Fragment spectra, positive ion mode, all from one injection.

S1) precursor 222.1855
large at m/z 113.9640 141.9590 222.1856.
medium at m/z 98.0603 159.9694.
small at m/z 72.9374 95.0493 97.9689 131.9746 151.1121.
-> Best ion formula, uncertain: C14H24NO+. Much of the strong signal is not assigned to this ion. Retention 5.0 min.

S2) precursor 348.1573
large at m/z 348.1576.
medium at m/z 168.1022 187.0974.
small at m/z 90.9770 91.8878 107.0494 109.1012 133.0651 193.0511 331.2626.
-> [M+Na]+ of C20H23NO3; best candidate, uncertain: O=C(C=CC=CCCC=Cc1ccc2c(c1)OCO2)N1CCCC1. A better scan would help confirm this. Retention 5.1 min.
Possible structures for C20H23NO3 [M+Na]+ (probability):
- O=C(C=CC=CCCC=Cc1ccc2c(c1)OCO2)N1CCCC1 (0.65)
- other (0.35)

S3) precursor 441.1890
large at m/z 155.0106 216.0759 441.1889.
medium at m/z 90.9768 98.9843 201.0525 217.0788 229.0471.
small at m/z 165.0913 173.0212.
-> [M+Na]+ of C23H30O7; a weak lead is C=CCc1cc(OC)c(OC(C)C(O)c2cc(OC)c(OC)c(OC)c2)c(OC)c1 or something close to it. Retention 5.1 min.
Possible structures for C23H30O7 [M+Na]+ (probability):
- C=CCc1cc(OC)c(OC(C)C(O)c2cc(OC)c(OC)c(OC)c2)c(OC)c1 (0.38)
- other (0.62)

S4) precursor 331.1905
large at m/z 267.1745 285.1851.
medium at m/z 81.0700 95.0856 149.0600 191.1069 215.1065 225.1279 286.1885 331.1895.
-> [M+H]+ of C20H26O4; a weak lead is Carnosol, CC(C)c1cc2c(c(O)c1O)C13CCCC(C)(C)C1CC2OC3=O or something close to it. Retention 5.1 min.
Possible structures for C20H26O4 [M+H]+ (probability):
- Carnosol, CC(C)c1cc2c(c(O)c1O)C13CCCC(C)(C)C1CC2OC3=O (0.35)
- CC(C)c1cc(O)c2c(c1O)C1CC3C(C)(C)CCCC23C(=O)O1 (0.15)
- CC(C)c1cc2c(c(O)c1O)C1(C(=O)O)CCCC3(C)CC31CC2 (0.06)
- CC(C)c1cc2c(c(O)c1O)C1C3CCC(C)(C)C1CC2OC3=O (0.05)
- CC(C)C1=CC(=O)C2=C(CCC3C(C)(C)CCCC23C(=O)O)C1=O (0.03)
- other (0.36)

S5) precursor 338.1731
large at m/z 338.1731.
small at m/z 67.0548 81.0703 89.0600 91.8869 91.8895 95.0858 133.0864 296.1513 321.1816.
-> Ion formula C19H25NNaO3+; adduct and structure open. Another ion of the same compound would help confirm this. Retention 5.1 min.

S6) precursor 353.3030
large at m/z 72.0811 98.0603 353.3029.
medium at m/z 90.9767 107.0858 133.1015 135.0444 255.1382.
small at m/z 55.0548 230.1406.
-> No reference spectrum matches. No confident formula. Low-mass fragments fit 133.1015 C10H13+, 107.0858 C8H11+, 98.0603 C5H8NO+, 72.0811 C4H10N+, 55.0548 C4H7+. Retention 5.1 min.

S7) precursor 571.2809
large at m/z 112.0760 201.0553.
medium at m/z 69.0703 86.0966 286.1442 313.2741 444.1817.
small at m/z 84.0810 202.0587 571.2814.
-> C34H39N2O6+; most likely C34H38N2O6 as [M+H]+. No structure assigned. Retention 5.2 min.
Possible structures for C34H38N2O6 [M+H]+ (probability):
- O=C(C=CC1C(c2ccc3c(c2)OCO3)C(C=CC(=O)N2CCCCC2)C1c1ccc2c(c1)OCO2)N1CCCCC1 (0.15)
- Pipercyclobutanamide A(rel), O=C(C=CC1C(C=Cc2ccc3c(c2)OCO3)C(C(=O)N2CCCCC2)C1c1ccc2c(c1)OCO2)N1CCCCC1 (0.11)
- O=C(C=CC1C(c2ccc3c(c2)OCO3)C=CC(C(=O)N2CCCCC2)C1c1ccc2c(c1)OCO2)N1CCCCC1 (0.09)
- O=C(C1C(C=Cc2ccc3c(c2)OCO3)C(C=Cc2ccc3c(c2)OCO3)C1C(=O)N1CCCCC1)N1CCCCC1 (0.04)
- O=C(C1C=CC(c2ccc3c(c2)OCO3)C(C=Cc2ccc3c(c2)OCO3)C1C(=O)N1CCCCC1)N1CCCCC1 (0.03)
- other (0.58)

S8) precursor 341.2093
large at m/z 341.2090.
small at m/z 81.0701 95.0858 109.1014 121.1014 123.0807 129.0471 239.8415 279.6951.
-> Best ion formula, uncertain: C20H30NaO3+. Likely class: Prenol lipids. A better scan would help confirm this. Retention 5.2 min.
Possible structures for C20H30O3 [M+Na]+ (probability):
- Isosteviol, CC12CCC3C(CCC4C(C)(C(=O)O)CCCC34C)(CC1=O)C2 (0.20)
- other (0.80)

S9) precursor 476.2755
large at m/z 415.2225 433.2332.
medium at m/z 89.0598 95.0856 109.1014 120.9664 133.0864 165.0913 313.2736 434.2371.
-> Probably LPE 16:0, C21H44NO7P, as [M+Na]+. Retention 5.2 min.

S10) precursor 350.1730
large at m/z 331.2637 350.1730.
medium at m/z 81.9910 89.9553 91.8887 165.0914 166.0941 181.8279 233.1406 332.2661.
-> Ion formula C20H25NNaO3+; adduct and structure open. Another ion of the same compound would help confirm this. Retention 5.2 min.

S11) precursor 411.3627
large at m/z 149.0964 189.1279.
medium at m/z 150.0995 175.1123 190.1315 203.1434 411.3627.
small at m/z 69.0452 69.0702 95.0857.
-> [M+H]+ of C29H46O; a weak lead is CC(C)=CCCC(C)CCCC(C)=CCCC1(C)CCc2cc(C)c(C)c(C)c2O1 or something close to it. Retention 5.2 min.
Possible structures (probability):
- CC(C)=CCCC(C)CCCC(C)=CCCC1(C)CCc2cc(C)c(C)c(C)c2O1 as [M+H]+ (0.09)
- CC(C)=CCCC(C)CCCC(C)CCCC1(C)CCc2c(C)c(O)c(C)c(C)c2O1 as [M+H-H2O]+ (0.06)
- CC(C)=CCCC(C)CCCC(C)=CCCC1(C)CCc2c(C)cc(C)c(C)c2O1 as [M+H]+ (in silico) (0.03)
- other (0.82)

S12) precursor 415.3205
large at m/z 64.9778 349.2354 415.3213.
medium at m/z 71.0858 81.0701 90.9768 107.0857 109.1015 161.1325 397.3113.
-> Best ion formula, uncertain: C27H43O3+. A better scan would help confirm this. Retention 5.3 min.
Possible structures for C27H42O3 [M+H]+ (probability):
- 3beta-hydroxycholest-5-en-7-one-26-al, CC(C=O)CCCC(C)C1CCC2C3C(=O)C=C4CC(O)CCC4(C)C3CCC12C (0.15)
- CC(C=CCC(C)(C)O)C1CCC2C3C(=O)C=C4CC(O)CCC4(C)C3CCC12C (0.08)
- C=C1C(=CC=C2CCCC3(C)C2CCC3C(C)CC=CC(C)(C)O)CC(O)CC1O (0.03)
- other (0.74)

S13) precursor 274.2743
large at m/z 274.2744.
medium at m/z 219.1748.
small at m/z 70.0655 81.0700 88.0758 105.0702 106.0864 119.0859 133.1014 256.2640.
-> Best ion formula, uncertain: C16H36NO2+. Retention 5.3 min.

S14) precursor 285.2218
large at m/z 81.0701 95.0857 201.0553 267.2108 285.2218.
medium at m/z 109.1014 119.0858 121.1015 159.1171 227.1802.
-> Ion formula C20H29O+; adduct and structure open. Retention 5.3 min.

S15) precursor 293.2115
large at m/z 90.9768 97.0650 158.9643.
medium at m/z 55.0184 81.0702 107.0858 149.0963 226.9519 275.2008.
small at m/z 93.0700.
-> Ion formula C18H29O3+; adduct and structure open. Much of the strong signal is not assigned to this ion. Retention 5.3 min.

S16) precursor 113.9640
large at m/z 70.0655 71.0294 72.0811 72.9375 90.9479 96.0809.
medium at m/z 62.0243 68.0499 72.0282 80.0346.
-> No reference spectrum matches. No confident formula. Retention 5.4 min.

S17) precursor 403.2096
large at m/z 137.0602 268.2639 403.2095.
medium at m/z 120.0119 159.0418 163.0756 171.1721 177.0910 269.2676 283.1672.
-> [M+Na]+ of C21H32O6; a weak lead is Diacetoxy-6-gingerdiol, CCCCCC(CC(CCc1ccc(O)c(OC)c1)OC(C)=O)OC(C)=O or something close to it. Likely class: Fatty Acyls. Retention 5.4 min.
Possible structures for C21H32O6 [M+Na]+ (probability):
- Diacetoxy-6-gingerdiol, CCCCCC(CC(CCc1ccc(O)c(OC)c1)OC(C)=O)OC(C)=O (0.63)
- other (0.37)

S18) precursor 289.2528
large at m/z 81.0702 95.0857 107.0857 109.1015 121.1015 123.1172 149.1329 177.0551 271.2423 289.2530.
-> Ion formula C20H33O+; adduct and structure open. Retention 5.5 min.

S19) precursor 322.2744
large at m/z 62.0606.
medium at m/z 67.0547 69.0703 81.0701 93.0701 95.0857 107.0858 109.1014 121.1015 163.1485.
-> Tentatively the lipid NAE 18:3 (C20H35NO2, [M+H]+). Retention 5.6 min.

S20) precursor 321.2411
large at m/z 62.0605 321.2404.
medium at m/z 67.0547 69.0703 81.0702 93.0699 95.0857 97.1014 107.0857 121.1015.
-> Ion formula C18H34NaO3+; adduct and structure open. Retention 5.6 min.
Possible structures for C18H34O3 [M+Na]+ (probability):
- FA 18:1+1O, CCCCCCCCC1OC1CCCCCCCC(=O)O (0.28)
- other (0.72)

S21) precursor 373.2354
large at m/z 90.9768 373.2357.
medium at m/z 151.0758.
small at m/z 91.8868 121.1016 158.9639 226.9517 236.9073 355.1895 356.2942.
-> Ion formula C21H34NaO4+; adduct and structure open. Another ion of the same compound would help confirm this. Retention 5.6 min.

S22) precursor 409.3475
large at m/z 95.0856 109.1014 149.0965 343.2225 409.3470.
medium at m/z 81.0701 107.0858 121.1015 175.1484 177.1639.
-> Best ion formula, uncertain: C29H45O+. Another ion of the same compound would help confirm this. Retention 5.6 min.

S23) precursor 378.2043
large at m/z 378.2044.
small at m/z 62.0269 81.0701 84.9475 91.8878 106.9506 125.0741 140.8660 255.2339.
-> Ion formula C22H29NNaO3+; adduct and structure open. Another ion of the same compound would help confirm this. Retention 5.7 min.

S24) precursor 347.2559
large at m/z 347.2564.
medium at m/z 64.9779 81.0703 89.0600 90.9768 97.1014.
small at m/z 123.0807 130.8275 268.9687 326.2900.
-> Best ion formula, uncertain: C20H36NaO3+. Another ion of the same compound would help confirm this. Retention 5.7 min.

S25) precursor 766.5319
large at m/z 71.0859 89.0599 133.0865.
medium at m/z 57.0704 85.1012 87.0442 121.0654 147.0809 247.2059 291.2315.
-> [M+NH4]+ of C39H72O13; a weak lead is CCCCCCCCCc1ccc(OCCOCCOCCOCCOCCOCCOCCOCCOCCOCCOCCOCCO)cc1 or something close to it. Retention 5.7 min.
Possible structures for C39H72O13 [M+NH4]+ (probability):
- CCCCCCCCCc1ccc(OCCOCCOCCOCCOCCOCCOCCOCCOCCOCCOCCOCCO)cc1 (0.34)
- CCCCCCC(C)(C)c1ccc(OCCOCCOCCOCCOCCOCCOCCOCCOCCOCCOCCOCCO)cc1 (0.10)
- CCC(C)CCC(CC)c1ccc(OCCOCCOCCOCCOCCOCCOCCOCCOCCOCCOCCOCCO)cc1 (0.06)
- CCCCC(CCCC)c1ccc(OCCOCCOCCOCCOCCOCCOCCOCCOCCOCCOCCOCCO)cc1 (0.03)
- other (0.47)

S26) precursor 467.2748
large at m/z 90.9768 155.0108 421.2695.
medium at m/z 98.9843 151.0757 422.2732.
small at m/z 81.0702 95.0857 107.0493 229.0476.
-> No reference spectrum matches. No confident formula. Neutral losses: CH2O2 to 421.2695. Low-mass fragments fit 151.0757 C9H11O2+, 107.0493 C7H7O+, 81.0702 C6H9+. Retention 5.7 min.

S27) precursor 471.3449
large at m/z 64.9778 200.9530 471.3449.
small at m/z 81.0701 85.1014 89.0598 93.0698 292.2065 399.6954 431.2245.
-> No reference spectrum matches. No confident formula. Low-mass fragments fit 89.0598 C4H9O2+, 85.1014 C6H13+. Retention 5.8 min.

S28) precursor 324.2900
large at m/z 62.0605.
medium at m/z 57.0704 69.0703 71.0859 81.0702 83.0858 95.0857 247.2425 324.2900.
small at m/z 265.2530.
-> Probably NAE 18:2, C20H37NO2, as [M+H]+. Retention 5.9 min.

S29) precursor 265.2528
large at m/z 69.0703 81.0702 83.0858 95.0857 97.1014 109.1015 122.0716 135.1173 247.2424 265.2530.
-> Ion formula C18H33O+; adduct and structure open. Retention 5.9 min.

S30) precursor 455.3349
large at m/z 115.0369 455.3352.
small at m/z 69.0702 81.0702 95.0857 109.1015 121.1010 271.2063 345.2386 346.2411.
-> C24H48NaO6+; most likely C24H48O6 as [M+Na]+. No structure assigned. A better scan would help confirm this. Retention 5.9 min.

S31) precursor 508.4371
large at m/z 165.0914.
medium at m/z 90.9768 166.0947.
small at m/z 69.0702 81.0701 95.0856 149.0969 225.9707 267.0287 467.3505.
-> Best ion formula, uncertain: C31H58NO4+. A better scan would help confirm this. Retention 6.0 min.

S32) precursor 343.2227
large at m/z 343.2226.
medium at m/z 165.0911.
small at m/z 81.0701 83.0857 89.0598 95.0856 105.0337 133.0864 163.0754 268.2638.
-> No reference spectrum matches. No confident formula. Low-mass fragments fit 133.0864 C6H13O3+, 95.0856 C7H11+, 89.0598 C4H9O2+, 83.0857 C6H11+, 81.0701 C6H9+. Possible markers: 133.0864 (polyethylene glycol unit), 89.0598 (polyethylene glycol unit). Retention 6.0 min.

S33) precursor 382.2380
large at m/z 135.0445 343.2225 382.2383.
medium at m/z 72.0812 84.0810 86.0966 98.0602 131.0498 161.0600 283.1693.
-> Ion formula C24H32NO3+; adduct and structure open. Retention 6.1 min.

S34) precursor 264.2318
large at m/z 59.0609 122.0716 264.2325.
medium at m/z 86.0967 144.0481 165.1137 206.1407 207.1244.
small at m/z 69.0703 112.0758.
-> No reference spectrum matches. No confident formula. Low-mass fragments fit 112.0758 C6H10NO+, 86.0967 C5H12N+, 69.0703 C5H9+, 59.0609 C2H7N2+. Retention 6.1 min.

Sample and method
Source: Homo sapiens
Instrument: Q Exactive
Preparation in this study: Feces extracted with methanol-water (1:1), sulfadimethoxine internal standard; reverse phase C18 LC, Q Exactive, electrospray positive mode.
Sample metadata: material form: aqueous; extract: methanol-water (1:1); method: Q Exactive, C18 reverse phase, positive mode; material: feces; treatment: vegan diet
Project: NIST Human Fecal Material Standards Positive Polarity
